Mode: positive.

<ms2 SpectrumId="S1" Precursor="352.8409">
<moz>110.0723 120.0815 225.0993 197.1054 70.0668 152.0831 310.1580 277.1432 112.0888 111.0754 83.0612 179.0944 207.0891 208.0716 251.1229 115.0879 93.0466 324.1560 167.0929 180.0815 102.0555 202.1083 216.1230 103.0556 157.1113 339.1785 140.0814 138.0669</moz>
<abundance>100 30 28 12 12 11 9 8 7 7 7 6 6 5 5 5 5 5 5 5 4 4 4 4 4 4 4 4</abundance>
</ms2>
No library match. Formula: undetermined. Fragments with one fitting formula: 120.0815 C8H10N+, 83.0612 C4H7N2+. Often a marker: 120.0815 (phenylalanine immonium); isomers are possible. RT = 204 s

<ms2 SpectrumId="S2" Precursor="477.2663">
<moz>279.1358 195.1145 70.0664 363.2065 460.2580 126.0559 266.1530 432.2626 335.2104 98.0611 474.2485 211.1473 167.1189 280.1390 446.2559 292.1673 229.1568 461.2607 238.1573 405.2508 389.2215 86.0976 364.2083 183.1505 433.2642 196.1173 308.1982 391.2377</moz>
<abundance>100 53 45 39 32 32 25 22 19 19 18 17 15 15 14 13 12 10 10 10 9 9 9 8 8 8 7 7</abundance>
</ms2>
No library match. Formula: undetermined. Fragments with one fitting formula: 167.1189 C9H15N2O+, 126.0559 C6H8NO2+, 98.0611 C5H8NO+, 86.0976 C5H12N+. RT = 206 s

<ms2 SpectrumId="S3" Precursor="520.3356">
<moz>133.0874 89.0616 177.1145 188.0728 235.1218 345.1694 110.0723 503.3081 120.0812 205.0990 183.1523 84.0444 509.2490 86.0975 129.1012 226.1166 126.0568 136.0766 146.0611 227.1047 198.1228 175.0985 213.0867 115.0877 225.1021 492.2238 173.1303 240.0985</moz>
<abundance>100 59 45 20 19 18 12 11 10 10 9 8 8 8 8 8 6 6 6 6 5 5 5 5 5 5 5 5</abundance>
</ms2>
The ion is C22H50NO12+. A better scan would help confirm this. RT = 207 s

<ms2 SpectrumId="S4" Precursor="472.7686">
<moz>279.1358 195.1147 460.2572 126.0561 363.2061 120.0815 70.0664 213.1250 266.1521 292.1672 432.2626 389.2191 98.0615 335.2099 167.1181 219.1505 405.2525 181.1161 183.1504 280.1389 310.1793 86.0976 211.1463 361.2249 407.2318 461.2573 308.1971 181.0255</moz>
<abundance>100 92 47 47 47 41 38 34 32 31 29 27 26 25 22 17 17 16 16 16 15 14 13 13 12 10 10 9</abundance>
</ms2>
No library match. Formula: undetermined. Fragments with one fitting formula: 126.0561 C6H8NO2+, 120.0815 C8H10N+, 86.0976 C5H12N+. Often a marker: 120.0815 (phenylalanine immonium); isomers are possible. RT = 207 s

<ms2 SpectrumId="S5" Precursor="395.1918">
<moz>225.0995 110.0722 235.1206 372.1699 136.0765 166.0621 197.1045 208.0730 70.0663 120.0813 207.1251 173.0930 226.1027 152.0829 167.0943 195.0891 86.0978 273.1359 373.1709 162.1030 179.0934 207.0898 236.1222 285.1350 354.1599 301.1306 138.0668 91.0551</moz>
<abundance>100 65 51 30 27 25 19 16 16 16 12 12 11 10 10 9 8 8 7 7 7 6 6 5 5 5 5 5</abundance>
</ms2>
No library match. Formula: undetermined. Fragments with one fitting formula: 162.1030 C9H12N3+, 136.0765 C8H10NO+, 120.0813 C8H10N+, 70.0663 C4H8N+. Often a marker: 136.0765 (tyrosine immonium), 120.0813 (phenylalanine immonium), 70.0663 (proline immonium); isomers are possible. RT = 208 s

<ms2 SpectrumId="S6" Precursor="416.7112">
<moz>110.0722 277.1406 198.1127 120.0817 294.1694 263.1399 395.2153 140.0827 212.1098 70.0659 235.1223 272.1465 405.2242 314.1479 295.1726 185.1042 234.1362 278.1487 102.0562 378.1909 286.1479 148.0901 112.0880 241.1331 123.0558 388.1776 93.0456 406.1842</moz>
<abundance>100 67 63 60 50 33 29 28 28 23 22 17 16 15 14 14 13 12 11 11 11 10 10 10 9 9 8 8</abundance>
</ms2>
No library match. Formula: undetermined. Fragments with one fitting formula: 120.0817 C8H10N+, 102.0562 C4H8NO2+, 70.0659 C4H8N+. Often a marker: 120.0817 (phenylalanine immonium), 70.0659 (proline immonium); isomers are possible. RT = 208 s

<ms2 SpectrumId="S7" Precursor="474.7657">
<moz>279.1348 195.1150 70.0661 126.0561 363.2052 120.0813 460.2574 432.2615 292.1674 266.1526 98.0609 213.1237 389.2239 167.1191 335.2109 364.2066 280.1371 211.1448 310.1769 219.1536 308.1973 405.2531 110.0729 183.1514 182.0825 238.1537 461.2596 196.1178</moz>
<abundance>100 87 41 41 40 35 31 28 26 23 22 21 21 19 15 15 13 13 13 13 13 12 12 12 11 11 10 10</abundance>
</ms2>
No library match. Formula: undetermined. Fragments with one fitting formula: 167.1191 C9H15N2O+, 126.0561 C6H8NO2+, 120.0813 C8H10N+, 98.0609 C5H8NO+, 70.0661 C4H8N+. Often a marker: 120.0813 (phenylalanine immonium), 70.0661 (proline immonium); isomers are possible. RT = 208 s

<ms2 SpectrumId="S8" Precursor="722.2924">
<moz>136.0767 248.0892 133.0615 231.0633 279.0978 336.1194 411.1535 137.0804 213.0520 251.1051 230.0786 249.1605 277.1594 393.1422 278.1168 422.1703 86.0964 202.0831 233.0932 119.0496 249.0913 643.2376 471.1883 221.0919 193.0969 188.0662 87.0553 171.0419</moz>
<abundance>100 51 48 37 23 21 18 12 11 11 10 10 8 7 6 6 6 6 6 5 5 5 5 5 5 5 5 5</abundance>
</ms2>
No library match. Formula: undetermined. Fragments with one fitting formula: 136.0767 C8H10NO+, 86.0964 C5H12N+. Often a marker: 136.0767 (tyrosine immonium); isomers are possible. RT = 209 s

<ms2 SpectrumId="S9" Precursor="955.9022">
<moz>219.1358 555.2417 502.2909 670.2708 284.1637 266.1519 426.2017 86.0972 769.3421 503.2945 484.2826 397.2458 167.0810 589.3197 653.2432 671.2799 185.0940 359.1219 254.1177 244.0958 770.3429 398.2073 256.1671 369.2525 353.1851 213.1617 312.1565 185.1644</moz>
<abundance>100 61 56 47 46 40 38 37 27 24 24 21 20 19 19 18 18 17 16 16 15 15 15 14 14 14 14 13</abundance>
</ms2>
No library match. Formula: undetermined. Fragments with one fitting formula: 86.0972 C5H12N+. Often a marker: 86.0972 (leucine or isoleucine immonium); isomers are possible. RT = 212 s

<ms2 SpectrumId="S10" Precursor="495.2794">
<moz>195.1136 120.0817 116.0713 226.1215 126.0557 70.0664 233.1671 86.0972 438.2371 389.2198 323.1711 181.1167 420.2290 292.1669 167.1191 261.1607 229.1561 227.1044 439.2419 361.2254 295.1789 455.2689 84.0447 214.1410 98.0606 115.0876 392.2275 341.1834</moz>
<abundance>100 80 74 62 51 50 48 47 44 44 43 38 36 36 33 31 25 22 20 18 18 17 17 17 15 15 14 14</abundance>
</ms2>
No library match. Formula: undetermined. Fragments with one fitting formula: 167.1191 C9H15N2O+, 126.0557 C6H8NO2+, 120.0817 C8H10N+, 116.0713 C5H10NO2+, 115.0876 C5H11N2O+, 98.0606 C5H8NO+, 86.0972 C5H12N+, 84.0447 C4H6NO+. Often a marker: 120.0817 (phenylalanine immonium), 86.0972 (leucine or isoleucine immonium), 84.0447 (glutamate or glutamine fragment); isomers are possible. RT = 213 s

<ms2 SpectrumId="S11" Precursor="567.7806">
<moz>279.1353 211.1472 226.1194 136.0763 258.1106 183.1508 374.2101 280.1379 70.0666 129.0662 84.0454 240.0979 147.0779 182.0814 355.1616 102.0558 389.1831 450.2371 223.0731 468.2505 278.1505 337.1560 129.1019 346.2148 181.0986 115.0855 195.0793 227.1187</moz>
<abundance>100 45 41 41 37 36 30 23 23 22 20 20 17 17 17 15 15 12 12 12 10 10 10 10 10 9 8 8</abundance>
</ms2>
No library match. Formula: undetermined. Fragments with one fitting formula: 136.0763 C8H10NO+, 129.0662 C5H9N2O2+, 102.0558 C4H8NO2+, 84.0454 C4H6NO+. Often a marker: 136.0763 (tyrosine immonium), 84.0454 (glutamate or glutamine fragment); isomers are possible. RT = 213 s

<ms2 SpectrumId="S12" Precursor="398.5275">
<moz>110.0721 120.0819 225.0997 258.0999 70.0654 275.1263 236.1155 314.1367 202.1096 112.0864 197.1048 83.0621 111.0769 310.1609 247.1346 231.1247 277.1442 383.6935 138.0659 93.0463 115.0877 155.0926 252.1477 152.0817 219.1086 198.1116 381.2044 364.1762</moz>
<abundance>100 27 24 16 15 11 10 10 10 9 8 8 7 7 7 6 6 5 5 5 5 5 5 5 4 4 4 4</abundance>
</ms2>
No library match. Formula: undetermined. Fragments with one fitting formula: 138.0659 C6H8N3O+, 120.0819 C8H10N+, 112.0864 C5H10N3+, 70.0654 C4H8N+. Often a marker: 120.0819 (phenylalanine immonium), 70.0654 (proline immonium); isomers are possible. RT = 214 s

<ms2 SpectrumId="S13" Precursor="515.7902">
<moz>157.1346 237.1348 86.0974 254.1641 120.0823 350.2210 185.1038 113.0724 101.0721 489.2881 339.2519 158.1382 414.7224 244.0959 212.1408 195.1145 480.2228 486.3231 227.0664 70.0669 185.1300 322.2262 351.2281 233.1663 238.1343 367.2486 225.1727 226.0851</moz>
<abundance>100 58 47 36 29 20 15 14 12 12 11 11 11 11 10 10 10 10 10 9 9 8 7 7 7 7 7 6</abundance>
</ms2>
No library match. Formula: undetermined. Fragments with one fitting formula: 157.1346 C8H17N2O+, 101.0721 C4H9N2O+, 86.0974 C5H12N+. Often a marker: 86.0974 (leucine or isoleucine immonium); isomers are possible. RT = 215 s

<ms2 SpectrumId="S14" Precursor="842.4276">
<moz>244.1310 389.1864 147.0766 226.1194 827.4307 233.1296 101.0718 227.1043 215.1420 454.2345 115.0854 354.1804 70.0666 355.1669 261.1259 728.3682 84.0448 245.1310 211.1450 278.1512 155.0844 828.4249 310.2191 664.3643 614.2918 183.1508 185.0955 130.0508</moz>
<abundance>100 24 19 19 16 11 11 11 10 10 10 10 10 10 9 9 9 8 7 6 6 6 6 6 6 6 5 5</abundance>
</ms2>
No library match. Formula: undetermined. Fragments with one fitting formula: 147.0766 C5H11N2O3+, 130.0508 C5H8NO3+, 101.0718 C4H9N2O+, 84.0448 C4H6NO+. RT = 216 s

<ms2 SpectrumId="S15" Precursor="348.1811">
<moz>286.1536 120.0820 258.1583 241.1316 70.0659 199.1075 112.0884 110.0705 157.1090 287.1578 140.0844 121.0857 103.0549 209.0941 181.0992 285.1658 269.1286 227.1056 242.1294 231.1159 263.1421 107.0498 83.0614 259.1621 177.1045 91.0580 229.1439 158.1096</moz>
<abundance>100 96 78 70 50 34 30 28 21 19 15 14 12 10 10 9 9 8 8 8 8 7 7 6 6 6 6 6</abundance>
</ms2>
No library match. Formula: undetermined. Fragments with one fitting formula: 120.0820 C8H10N+, 107.0498 C7H7O+, 103.0549 C8H7+, 83.0614 C4H7N2+, 70.0659 C4H8N+. Often a marker: 120.0820 (phenylalanine immonium), 70.0659 (proline immonium); isomers are possible. RT = 216 s

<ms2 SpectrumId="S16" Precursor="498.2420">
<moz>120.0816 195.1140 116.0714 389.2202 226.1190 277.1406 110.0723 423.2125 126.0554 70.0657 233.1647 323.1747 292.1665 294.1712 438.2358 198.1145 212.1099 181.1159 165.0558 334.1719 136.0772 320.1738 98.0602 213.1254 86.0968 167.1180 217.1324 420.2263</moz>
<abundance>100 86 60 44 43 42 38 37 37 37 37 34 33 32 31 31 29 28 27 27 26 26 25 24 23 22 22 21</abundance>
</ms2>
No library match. Formula: undetermined. Fragments with one fitting formula: 120.0816 C8H10N+, 116.0714 C5H10NO2+, 86.0968 C5H12N+, 70.0657 C4H8N+. Often a marker: 120.0816 (phenylalanine immonium), 86.0968 (leucine or isoleucine immonium), 70.0657 (proline immonium); isomers are possible. RT = 217 s

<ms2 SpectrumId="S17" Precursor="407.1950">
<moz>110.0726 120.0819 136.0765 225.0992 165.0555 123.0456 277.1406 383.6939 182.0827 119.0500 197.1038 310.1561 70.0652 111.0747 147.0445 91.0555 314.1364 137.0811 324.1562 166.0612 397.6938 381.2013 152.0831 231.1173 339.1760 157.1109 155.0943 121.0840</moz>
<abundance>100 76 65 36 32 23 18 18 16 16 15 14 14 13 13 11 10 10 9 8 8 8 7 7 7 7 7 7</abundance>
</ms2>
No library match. Formula: undetermined. Fragments with one fitting formula: 136.0765 C8H10NO+, 120.0819 C8H10N+, 70.0652 C4H8N+. Often a marker: 136.0765 (tyrosine immonium), 120.0819 (phenylalanine immonium); isomers are possible. RT = 217 s

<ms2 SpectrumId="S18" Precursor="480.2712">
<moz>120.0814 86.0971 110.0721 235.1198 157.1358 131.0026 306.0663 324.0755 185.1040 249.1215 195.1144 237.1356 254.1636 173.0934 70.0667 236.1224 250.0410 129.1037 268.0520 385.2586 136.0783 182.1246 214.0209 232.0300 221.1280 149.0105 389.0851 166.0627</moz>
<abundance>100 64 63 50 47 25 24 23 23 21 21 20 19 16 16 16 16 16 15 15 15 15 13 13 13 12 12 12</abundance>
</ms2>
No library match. Formula: undetermined. Fragments with one fitting formula: 120.0814 C8H10N+, 86.0971 C5H12N+. Often a marker: 120.0814 (phenylalanine immonium), 86.0971 (leucine or isoleucine immonium); isomers are possible. RT = 218 s

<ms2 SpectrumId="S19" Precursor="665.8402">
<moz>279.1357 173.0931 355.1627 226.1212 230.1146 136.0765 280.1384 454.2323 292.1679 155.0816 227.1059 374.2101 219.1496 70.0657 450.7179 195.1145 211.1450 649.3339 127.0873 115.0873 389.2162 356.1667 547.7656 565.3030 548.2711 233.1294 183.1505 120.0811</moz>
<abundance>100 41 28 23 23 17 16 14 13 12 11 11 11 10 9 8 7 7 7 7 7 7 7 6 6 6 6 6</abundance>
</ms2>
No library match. Formula: undetermined. Fragments with one fitting formula: 136.0765 C8H10NO+, 127.0873 C6H11N2O+, 120.0811 C8H10N+, 115.0873 C5H11N2O+, 70.0657 C4H8N+. Often a marker: 136.0765 (tyrosine immonium); isomers are possible. RT = 220 s

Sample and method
Species: Homo sapiens
MS platform: maXis
Material: saliva
Extract: methanol
Time: time point 4
Data set: SEED - Saliva Metabolomics
